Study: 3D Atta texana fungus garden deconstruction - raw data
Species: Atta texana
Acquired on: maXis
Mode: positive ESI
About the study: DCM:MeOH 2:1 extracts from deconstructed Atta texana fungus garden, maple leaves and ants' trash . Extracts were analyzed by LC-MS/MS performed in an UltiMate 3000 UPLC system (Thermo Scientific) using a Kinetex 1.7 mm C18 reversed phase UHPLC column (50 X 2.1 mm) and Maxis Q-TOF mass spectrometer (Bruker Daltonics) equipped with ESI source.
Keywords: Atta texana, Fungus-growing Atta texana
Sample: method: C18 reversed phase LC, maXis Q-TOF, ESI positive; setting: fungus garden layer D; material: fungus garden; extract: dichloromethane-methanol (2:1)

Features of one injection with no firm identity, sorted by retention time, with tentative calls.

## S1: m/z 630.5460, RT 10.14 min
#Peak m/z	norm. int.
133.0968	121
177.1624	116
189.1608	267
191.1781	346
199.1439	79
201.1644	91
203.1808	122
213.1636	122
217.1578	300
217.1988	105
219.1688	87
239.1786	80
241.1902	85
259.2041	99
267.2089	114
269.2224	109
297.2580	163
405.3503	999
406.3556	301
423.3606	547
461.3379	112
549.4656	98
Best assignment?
Best ion formula, uncertain: C40H72NO4+. A better scan would help confirm this. Much of the strong signal is not assigned to this ion.

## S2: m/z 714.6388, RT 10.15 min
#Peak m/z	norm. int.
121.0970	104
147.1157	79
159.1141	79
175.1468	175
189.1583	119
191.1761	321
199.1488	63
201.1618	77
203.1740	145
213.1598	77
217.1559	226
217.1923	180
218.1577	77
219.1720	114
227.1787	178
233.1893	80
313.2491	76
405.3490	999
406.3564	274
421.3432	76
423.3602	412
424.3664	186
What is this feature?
Composition C46H84NO4+; not identified further. A better scan would help confirm this. Much of the strong signal is not assigned to this ion.

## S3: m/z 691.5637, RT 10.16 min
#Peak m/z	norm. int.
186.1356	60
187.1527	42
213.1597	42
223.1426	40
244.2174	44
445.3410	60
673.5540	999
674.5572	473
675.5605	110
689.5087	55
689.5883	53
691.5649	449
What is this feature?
Reads as inorganic or metal-containing ion.

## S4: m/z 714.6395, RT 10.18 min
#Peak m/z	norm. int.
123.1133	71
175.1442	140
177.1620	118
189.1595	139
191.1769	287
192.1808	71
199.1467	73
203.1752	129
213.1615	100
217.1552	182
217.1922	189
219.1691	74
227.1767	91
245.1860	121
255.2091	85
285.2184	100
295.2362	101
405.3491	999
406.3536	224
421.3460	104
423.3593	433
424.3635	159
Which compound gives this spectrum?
Composition C46H84NO4+; not identified further. A better scan would help confirm this. Much of the strong signal is not assigned to this ion.

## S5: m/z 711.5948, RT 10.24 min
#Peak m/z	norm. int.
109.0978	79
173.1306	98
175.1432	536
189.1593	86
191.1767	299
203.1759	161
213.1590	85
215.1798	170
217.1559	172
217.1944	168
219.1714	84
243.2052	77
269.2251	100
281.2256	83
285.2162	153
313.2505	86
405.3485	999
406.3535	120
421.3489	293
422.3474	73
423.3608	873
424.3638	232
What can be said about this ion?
Best ion formula, uncertain: C46H79O5+. A better scan would help confirm this.

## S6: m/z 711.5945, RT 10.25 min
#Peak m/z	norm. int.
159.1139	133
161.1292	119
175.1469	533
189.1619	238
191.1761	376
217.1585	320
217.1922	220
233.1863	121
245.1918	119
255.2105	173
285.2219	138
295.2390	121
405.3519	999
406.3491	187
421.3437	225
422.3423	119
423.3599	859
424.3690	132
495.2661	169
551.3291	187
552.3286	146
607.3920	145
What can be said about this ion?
Best ion formula, uncertain: C46H79O5+. A better scan would help confirm this.

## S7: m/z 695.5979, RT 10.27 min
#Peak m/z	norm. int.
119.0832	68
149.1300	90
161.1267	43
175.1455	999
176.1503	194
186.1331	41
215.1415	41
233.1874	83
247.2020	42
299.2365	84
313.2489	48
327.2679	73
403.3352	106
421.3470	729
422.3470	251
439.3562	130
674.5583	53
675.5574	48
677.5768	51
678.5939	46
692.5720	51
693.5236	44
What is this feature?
Best ion formula, uncertain: C46H79O4+. A better scan would help confirm this. Much of the strong signal is not assigned to this ion.

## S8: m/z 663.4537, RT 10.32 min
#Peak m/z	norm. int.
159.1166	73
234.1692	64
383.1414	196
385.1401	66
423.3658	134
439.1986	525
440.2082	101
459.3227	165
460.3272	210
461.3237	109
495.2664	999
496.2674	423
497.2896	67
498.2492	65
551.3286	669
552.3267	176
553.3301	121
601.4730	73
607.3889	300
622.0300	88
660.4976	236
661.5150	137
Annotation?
Likely Tris(2,4-di-tert-butylphenyl)phosphate, CC(C)(C)c1ccc(OP(=O)(Oc2ccc(C(C)(C)C)cc2C(C)(C)C)Oc2ccc(C(C)(C)C)cc2C(C)(C)C)c(C(C)(C)C)c1 (C42H63O4P, [M+H]+).
Peak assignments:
- 159.1166: C12H15+
- 383.1414: C22H24O4P+
- 495.2664: C30H40O4P+
- 551.3286: C34H48O4P+
- 607.3889: C38H56O4P+ (loss of C4H8)
Chance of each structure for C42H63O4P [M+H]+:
- Tris(2,4-di-tert-butylphenyl)phosphate, CC(C)(C)c1ccc(OP(=O)(Oc2ccc(C(C)(C)C)cc2C(C)(C)C)Oc2ccc(C(C)(C)C)cc2C(C)(C)C)c(C(C)(C)C)c1, p=78%
- other, p=22%

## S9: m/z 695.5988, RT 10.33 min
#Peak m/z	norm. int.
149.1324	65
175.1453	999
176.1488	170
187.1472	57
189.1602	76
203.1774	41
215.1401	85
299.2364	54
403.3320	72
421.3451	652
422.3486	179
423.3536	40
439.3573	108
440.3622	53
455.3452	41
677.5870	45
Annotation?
Best ion formula, uncertain: C46H79O4+. A better scan would help confirm this. Much of the strong signal is not assigned to this ion.

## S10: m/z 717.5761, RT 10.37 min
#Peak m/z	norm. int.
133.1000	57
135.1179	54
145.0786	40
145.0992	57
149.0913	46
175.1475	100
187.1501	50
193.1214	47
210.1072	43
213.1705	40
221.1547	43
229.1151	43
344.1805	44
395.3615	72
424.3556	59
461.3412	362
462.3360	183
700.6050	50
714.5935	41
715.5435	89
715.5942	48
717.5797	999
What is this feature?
Best ion formula, uncertain: C46H78NaO4+. This ion alone may not settle the call.

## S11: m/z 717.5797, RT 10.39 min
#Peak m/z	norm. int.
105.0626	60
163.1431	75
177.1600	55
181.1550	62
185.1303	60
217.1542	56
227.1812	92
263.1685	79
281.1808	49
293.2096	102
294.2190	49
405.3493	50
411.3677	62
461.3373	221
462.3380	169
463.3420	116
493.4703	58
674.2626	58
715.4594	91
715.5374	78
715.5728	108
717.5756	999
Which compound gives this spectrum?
Best ion formula, uncertain: C46H78NaO4+. This ion alone may not settle the call.

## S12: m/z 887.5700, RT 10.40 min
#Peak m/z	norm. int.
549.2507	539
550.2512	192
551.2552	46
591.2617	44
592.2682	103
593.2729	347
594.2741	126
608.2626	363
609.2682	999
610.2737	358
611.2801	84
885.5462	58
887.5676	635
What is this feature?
Ion C55H75N4O6+, likely [M+H]+ of C55H74N4O6; structure open. A better scan would help confirm this.
Peak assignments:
- 549.2507: C33H33N4O4+
- 591.2617: C35H35N4O5+
- 592.2682: C37H38NO6+
- 593.2729: C35H37N4O5+
- 608.2626: C35H36N4O6+•
- 609.2682: C35H37N4O6+
- 887.5676: C55H75N4O6+ (precursor)

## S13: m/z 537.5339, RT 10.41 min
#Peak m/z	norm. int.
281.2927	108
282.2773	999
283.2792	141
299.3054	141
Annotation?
Composition C34H69N2O2+; not identified further. A better scan would help confirm this.

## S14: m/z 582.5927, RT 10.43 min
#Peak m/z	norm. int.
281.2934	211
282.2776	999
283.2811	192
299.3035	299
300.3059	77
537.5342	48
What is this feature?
[M+NH4]+ of C36H72N2O2; probably N-[2-(hexadecanoylamino)ethyl]octadecanamide, CCCCCCCCCCCCCCCCCC(=O)NCCNC(=O)CCCCCCCCCCCCCCC or a near isomer.
Peak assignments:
- 282.2776: C18H36NO+
- 537.5342: C34H69N2O2+ (loss of C2H7N)
Chance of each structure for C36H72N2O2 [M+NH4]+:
- N-[2-(hexadecanoylamino)ethyl]octadecanamide, CCCCCCCCCCCCCCCCCC(=O)NCCNC(=O)CCCCCCCCCCCCCCC, p=71%
- other, p=29%

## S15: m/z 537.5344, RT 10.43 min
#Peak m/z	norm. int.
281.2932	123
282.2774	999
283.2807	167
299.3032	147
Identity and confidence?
Composition C34H69N2O2+; not identified further. A better scan would help confirm this.

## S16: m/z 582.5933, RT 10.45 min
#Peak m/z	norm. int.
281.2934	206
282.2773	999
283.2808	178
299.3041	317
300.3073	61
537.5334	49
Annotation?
Best ion formula, uncertain: C36H76N3O2+.

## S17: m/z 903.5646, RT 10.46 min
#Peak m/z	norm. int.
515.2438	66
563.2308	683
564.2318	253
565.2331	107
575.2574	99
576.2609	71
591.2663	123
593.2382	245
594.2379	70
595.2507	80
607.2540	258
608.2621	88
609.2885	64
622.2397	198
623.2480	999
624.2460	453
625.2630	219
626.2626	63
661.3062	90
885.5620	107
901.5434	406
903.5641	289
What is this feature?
Ion C55H75N4O7+, likely [M+H]+ of C55H74N4O7; structure open. A better scan would help confirm this.
Peak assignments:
- 563.2308: C33H31N4O5+
- 593.2382: C34H33N4O6+
- 607.2540: C35H35N4O6+
- 608.2621: C37H38NO7+
- 622.2397: C35H34N4O7+•
- 623.2480: C35H35N4O7+
- 625.2630: C35H37N4O7+
- 903.5641: C55H75N4O7+ (precursor)

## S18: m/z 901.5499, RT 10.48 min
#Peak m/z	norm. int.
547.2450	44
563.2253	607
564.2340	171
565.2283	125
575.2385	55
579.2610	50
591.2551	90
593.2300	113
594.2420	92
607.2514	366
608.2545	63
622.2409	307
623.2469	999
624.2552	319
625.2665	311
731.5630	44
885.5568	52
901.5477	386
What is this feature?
Best ion formula, uncertain: C55H73N4O7+. A better scan would help confirm this.
Peak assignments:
- 564.2340: C33H32N4O5+•
- 579.2610: C34H35N4O5+
- 593.2300: C35H33N2O7+
- 607.2514: C35H35N4O6+
- 622.2409: C35H34N4O7+•
- 623.2469: C35H35N4O7+
- 624.2552: C35H36N4O7+•
- 625.2665: C35H37N4O7+
- 901.5477: C55H73N4O7+ (precursor)

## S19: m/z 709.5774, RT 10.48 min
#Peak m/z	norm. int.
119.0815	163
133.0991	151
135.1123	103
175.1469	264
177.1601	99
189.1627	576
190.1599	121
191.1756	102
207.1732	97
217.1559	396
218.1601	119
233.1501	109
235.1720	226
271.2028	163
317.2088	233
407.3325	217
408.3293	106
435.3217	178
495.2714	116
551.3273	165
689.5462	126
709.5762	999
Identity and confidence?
Best ion formula, uncertain: C46H77O5+. A better scan would help confirm this.

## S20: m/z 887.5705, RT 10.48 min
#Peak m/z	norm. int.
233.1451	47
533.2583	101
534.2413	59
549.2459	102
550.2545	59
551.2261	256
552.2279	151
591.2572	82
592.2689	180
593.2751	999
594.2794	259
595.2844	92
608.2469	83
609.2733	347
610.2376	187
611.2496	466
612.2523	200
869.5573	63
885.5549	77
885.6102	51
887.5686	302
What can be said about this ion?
Ion C55H75N4O6+, likely [M+H]+ of C55H74N4O6; structure open. Class: Tetrapyrroles and derivatives. A better scan would help confirm this.
Peak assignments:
- 533.2583: C35H35NO4+•
- 551.2261: C32H31N4O5+
- 552.2279: C33H32N2O6+•
- 591.2572: C35H35N4O5+
- 592.2689: C37H38NO6+
- 593.2751: C35H37N4O5+
- 609.2733: C35H37N4O6+
- 869.5573: C55H73N4O5+ (loss of H2O)
- 887.5686: C55H75N4O6+ (precursor)

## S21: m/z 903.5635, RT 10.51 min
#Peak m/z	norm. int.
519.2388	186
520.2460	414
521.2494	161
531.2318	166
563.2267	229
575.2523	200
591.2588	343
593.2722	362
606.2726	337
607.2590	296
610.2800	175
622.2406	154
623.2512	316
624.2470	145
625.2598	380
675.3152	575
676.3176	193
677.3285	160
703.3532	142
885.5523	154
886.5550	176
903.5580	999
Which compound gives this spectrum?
Ion C55H75N4O7+, likely [M+H]+ of C55H74N4O7; structure open. A better scan would help confirm this.
Peak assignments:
- 563.2267: C33H31N4O5+
- 591.2588: C35H35N4O5+
- 606.2726: C37H38N2O6+•
- 607.2590: C37H37NO7+•
- 610.2800: C37H40NO7+
- 622.2406: C35H34N4O7+•
- 623.2512: C35H35N4O7+
- 675.3152: C40H43N4O6+
- 703.3532: C44H49NO7+•
- 885.5523: C55H73N4O6+ (loss of H2O)
- 886.5550: C55H74N4O6+•
- 903.5580: C55H75N4O7+ (precursor)

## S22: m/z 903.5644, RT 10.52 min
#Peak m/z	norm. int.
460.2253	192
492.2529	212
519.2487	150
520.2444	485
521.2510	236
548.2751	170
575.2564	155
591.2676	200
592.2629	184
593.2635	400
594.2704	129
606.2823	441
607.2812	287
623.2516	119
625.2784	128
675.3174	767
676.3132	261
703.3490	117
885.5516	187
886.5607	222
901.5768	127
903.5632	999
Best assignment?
Ion C55H75N4O7+, likely [M+H]+ of C55H74N4O7; structure open.
Peak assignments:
- 492.2529: C33H34NO3+
- 519.2487: C30H35N2O6+
- 520.2444: C29H34N3O6+
- 521.2510: C31H37O7+
- 548.2751: C31H38N3O6+
- 575.2564: C36H35N2O5+
- 593.2635: C36H37N2O6+
- 594.2704: C36H38N2O6+•
- 606.2823: C38H40NO6+
- 607.2812: C37H39N2O6+
- 623.2516: C35H35N4O7+
- 625.2784: C36H39N3O7+•
- 675.3174: C40H43N4O6+
- 676.3132: C41H44N2O7+•
- 703.3490: C42H47N4O6+
- 885.5516: C55H73N4O6+ (loss of H2O)
- 886.5607: C55H74N4O6+•
- 903.5632: C55H75N4O7+ (precursor)
